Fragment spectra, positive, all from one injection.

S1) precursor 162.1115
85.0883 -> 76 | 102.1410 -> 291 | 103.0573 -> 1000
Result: Tentative composition C7H16NO3+. This scan alone may not settle the call. Some main peaks are unassigned, so the spectrum may be mixed. Eluted at 129 s.

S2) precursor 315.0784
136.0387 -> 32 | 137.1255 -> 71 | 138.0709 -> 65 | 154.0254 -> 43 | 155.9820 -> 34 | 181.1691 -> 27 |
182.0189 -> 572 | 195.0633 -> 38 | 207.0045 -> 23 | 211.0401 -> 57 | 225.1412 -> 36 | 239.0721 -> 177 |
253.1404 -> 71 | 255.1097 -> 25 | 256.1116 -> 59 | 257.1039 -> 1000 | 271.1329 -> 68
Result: Tentative composition C10H16N2NaO8+. This scan alone may not settle the call. Some main peaks are unassigned, so the spectrum may be mixed. Eluted at 127 s.

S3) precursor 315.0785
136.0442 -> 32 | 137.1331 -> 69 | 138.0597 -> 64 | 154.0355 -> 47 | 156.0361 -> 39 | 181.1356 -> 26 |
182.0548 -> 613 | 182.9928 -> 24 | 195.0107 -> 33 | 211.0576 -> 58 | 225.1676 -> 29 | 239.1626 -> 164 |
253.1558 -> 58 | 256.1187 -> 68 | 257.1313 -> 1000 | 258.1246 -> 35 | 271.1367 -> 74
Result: Tentative composition C10H16N2NaO8+. This scan alone may not settle the call. Some main peaks are unassigned, so the spectrum may be mixed. Eluted at 128 s.

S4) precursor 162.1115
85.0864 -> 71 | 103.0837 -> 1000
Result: Tentative composition C7H16NO3+. This scan alone may not settle the call. Some main peaks are unassigned, so the spectrum may be mixed. Eluted at 127 s.

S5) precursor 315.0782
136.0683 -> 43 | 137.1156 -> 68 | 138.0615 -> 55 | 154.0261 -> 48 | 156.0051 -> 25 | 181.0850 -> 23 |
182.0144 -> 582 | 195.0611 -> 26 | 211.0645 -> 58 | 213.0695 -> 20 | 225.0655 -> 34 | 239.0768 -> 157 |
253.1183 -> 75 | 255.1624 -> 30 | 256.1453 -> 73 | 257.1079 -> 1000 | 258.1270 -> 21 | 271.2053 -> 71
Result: Tentative composition C10H16N2NaO8+. This scan alone may not settle the call. Some main peaks are unassigned, so the spectrum may be mixed. Eluted at 126 s.

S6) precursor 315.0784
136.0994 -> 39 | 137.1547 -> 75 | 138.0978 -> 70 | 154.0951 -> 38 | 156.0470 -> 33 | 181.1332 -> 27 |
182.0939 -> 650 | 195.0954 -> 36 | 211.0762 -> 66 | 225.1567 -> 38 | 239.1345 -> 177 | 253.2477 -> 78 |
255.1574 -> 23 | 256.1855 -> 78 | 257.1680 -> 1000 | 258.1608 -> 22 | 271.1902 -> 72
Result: Tentative composition C10H16N2NaO8+. This scan alone may not settle the call. Some main peaks are unassigned, so the spectrum may be mixed. Eluted at 127 s.

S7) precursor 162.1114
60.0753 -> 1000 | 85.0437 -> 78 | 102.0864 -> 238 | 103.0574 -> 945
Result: Tentative composition C7H16NO3+. This scan alone may not settle the call. Some main peaks are unassigned, so the spectrum may be mixed. Eluted at 126 s.

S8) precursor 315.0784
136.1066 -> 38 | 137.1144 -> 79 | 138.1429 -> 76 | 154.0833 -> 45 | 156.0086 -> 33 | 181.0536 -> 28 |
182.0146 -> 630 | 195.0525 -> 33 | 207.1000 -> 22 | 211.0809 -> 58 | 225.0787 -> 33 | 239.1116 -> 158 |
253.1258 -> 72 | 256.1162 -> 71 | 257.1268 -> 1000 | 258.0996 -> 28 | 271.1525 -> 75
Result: Tentative composition C10H16N2NaO8+. This scan alone may not settle the call. Some main peaks are unassigned, so the spectrum may be mixed. Eluted at 129 s.

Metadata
Organism: Homo sapiens
Instrument: LTQ Orbitrap Velos (Thermo Scientific)
Material: maternal plasma
Project: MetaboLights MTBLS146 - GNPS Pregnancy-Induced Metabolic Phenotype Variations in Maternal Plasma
